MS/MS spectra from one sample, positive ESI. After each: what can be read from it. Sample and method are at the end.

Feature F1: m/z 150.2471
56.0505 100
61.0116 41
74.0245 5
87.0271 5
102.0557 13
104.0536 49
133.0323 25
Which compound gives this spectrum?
Unassigned. RT 1.2 min.

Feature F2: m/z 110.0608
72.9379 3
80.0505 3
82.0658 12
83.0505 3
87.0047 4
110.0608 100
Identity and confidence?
Ion formula probably C6H8NO+. A better scan would help confirm this. Estimated probability 0.90. RT 2.8 min.
Candidates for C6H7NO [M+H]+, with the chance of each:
6% Cn1cccc1C=O
5% 5-methyl-2-methylidene-1H-pyrrol-3-one, C=C1NC(C)=CC1=O
4% 5,6-dihydro-4H-furo[2,3-b]pyrrole, c1cc2c(o1)NCC2
85% not listed
Annotated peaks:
80.0505: C5H6N+ (CH2O lost)
82.0658: C5H8N+ (CO lost)
83.0505: C5H7O+ (HCN lost)
110.0608: precursor

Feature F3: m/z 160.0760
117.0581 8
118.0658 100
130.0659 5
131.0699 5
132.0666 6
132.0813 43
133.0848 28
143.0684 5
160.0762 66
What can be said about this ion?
Tentatively Indole-3-acetaldehyde, O=CCc1c[nH]c2ccccc12 or a related isomer (C10H9NO, [M+H]+). Likely class: Indoles and derivatives. Estimated probability 0.69. RT 4.6 min.
Candidates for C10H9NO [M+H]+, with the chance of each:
36% Indole-3-acetaldehyde, O=CCc1c[nH]c2ccccc12
64% not listed
Annotated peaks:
118.0658: C8H8N+ (C2H2O lost)
130.0659: C9H8N+ (CH2O lost)
132.0813: C9H10N+ (CO lost)
160.0762: precursor

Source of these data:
Organism or sample type: Mus musculus domesticus
MS platform: Q Exactive
Study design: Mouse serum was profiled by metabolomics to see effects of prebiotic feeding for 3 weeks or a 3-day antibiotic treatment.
Material: serum
Project: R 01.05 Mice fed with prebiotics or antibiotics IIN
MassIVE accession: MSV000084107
